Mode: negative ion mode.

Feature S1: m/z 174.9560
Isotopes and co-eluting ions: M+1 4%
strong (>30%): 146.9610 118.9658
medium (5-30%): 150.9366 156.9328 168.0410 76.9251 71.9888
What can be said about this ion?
Losses from the precursor: CO to 146.9610. tR 1213 s. Energy setting: 25.

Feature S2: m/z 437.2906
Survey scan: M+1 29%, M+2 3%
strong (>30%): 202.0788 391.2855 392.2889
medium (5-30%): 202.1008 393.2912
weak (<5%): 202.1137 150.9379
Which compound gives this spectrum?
Best ion formula, uncertain: C25H41O6-. Estimated probability 0.50. tR 1215 s. Energy setting: 25.
Annotated peaks: 391.2855 C24H39O4- (CH2O2 lost)

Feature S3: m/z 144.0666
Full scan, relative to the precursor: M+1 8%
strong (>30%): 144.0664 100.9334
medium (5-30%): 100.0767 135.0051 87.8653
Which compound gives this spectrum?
C6H10NO3-; most likely C6H11NO3 as [M-H]-. No structure assigned. tR 1215 s. Energy setting: 25.

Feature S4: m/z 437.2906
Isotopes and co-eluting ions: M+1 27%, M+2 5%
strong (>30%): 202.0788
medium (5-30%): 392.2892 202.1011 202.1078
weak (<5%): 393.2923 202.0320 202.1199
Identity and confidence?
Best ion formula, uncertain: C25H41O6-. Estimated probability 0.50. tR 1216 s. Energy setting: 25.

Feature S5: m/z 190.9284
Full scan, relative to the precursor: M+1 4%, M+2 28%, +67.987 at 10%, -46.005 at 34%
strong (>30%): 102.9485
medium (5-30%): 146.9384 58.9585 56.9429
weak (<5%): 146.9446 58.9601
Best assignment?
Likely inorganic or metal-containing ion. Estimated probability 0.80. tR 1223 s. Energy setting: 25.

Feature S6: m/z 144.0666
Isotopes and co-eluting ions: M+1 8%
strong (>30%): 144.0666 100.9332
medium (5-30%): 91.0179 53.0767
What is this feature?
Composition C6H10NO3-; not identified further. tR 1223 s. Energy setting: 25.

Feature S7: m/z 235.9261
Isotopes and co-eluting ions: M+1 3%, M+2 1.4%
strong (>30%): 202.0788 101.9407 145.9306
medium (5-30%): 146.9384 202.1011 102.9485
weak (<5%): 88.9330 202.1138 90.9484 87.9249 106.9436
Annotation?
Likely inorganic or metal-containing ion. Estimated probability 0.80. tR 1223 s. Energy setting: 25.

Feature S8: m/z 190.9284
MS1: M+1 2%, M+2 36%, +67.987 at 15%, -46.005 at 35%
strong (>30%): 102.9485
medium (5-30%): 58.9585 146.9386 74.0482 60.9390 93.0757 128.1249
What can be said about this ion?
Likely inorganic or metal-containing ion. Estimated probability 0.80. tR 1248 s. Energy setting: 25.

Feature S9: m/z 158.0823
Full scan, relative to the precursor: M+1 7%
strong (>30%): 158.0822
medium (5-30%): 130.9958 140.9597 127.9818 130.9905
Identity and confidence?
Best ion formula, uncertain: C7H12NO3-. tR 1303 s. Energy setting: 25.

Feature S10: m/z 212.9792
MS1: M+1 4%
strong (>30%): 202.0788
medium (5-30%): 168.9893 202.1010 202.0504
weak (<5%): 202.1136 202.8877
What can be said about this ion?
Composition C4F7O2-; not identified further. Some main peaks are unassigned, so the spectrum may be mixed. tR 1313 s. Energy setting: 25.

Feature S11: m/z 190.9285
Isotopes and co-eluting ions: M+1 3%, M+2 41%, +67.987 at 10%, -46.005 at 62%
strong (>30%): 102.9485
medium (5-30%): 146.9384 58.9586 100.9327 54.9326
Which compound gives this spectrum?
Likely inorganic or metal-containing ion. Estimated probability 0.80. tR 1344 s. Energy setting: 25.

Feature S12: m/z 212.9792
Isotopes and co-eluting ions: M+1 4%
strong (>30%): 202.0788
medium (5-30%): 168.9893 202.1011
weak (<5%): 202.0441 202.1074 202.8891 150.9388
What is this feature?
Composition C4F7O2-; not identified further. Some main peaks are unassigned, so the spectrum may be mixed. tR 1345 s. Energy setting: 25.

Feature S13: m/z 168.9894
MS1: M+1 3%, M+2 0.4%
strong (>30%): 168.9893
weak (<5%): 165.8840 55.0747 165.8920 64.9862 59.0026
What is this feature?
Likely inorganic or metal-containing ion. Estimated probability 0.65. tR 1355 s. Energy setting: 25.

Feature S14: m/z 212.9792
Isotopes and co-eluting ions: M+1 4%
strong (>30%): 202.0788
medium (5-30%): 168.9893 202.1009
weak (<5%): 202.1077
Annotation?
Composition C4F7O2-; not identified further. Some main peaks are unassigned, so the spectrum may be mixed. tR 1365 s. Energy setting: 25.

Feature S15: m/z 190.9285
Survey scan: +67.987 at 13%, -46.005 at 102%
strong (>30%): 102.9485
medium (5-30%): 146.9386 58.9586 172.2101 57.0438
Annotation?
Likely inorganic or metal-containing ion. Estimated probability 0.65. tR 1374 s. Energy setting: 25.

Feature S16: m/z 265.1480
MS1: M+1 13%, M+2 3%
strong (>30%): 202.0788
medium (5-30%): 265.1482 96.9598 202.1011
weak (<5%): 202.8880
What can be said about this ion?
Composition C12H25O4S-; not identified further. Some main peaks are unassigned, so the spectrum may be mixed. tR 1375 s. Energy setting: 25.

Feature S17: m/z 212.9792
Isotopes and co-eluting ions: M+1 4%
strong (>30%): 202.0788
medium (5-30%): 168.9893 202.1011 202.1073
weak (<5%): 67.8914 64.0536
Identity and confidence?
Composition C4F7O2-; not identified further. Some main peaks are unassigned, so the spectrum may be mixed. tR 1382 s. Energy setting: 25.

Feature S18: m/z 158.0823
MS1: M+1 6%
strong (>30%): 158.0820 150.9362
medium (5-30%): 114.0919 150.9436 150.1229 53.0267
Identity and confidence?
C7H12NO3-; most likely C7H13NO3 as [M-H]-. No structure assigned. tR 1382 s. Energy setting: 25.

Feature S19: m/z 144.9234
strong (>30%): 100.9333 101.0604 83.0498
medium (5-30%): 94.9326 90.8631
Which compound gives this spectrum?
Losses from the precursor: CO2 to 100.9333. The spectrum may be mixed. tR 1383 s. Energy setting: 25.

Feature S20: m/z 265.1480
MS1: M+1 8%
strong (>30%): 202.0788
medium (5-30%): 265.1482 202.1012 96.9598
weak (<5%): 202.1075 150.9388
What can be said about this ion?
Composition C12H25O4S-; not identified further. Some main peaks are unassigned, so the spectrum may be mixed. tR 1399 s. Energy setting: 25.

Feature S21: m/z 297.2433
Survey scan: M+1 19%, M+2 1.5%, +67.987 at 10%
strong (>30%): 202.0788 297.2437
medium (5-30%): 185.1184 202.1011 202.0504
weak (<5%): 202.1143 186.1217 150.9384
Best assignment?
C18H33O3-; most likely C18H34O3 as [M-H]-. No structure assigned. Some main peaks are unassigned, so the spectrum may be mixed. tR 1405 s. Energy setting: 25.

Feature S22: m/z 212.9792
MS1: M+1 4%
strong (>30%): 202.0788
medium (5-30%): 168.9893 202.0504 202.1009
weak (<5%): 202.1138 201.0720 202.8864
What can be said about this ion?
Composition C4F7O2-; not identified further. Some main peaks are unassigned, so the spectrum may be mixed. tR 1410 s. Energy setting: 25.

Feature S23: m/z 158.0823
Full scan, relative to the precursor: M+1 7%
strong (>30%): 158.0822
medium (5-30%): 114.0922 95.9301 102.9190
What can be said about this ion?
C7H12NO3-; most likely C7H13NO3 as [M-H]-. No structure assigned. tR 1411 s. Energy setting: 25.

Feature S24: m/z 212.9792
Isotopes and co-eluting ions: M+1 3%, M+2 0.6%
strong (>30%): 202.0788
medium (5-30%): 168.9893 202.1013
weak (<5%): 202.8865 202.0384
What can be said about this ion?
Composition C4F7O2-; not identified further. Some main peaks are unassigned, so the spectrum may be mixed. tR 1424 s. Energy setting: 25.

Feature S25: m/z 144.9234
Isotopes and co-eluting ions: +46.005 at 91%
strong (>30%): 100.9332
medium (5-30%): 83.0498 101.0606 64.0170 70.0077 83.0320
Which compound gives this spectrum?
Losses from the precursor: CO2 to 100.9332. tR 1426 s. Energy setting: 25.

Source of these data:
Organism or sample type: Homo sapiens
Instrument: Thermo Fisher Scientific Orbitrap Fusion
Preparation in this study: Milk and stool extracted with ice-cold methanol (stool in methanol:water 1:1, bead-beaten), diluted 1:10; reversed-phase Luna C18 LC, Orbitrap Fusion, positive and negative mode, 120,000 resolution.
Material: infant stool
Extract: methanol
Clinical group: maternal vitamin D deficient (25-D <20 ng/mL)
Sample metadata: sample source: Infant Stool MS Ionization; chromatography: Reversed phase; Phenomenex Luna C18 (100 mm x 1 mm, 3-micron, 100 angstrom Pore)
Data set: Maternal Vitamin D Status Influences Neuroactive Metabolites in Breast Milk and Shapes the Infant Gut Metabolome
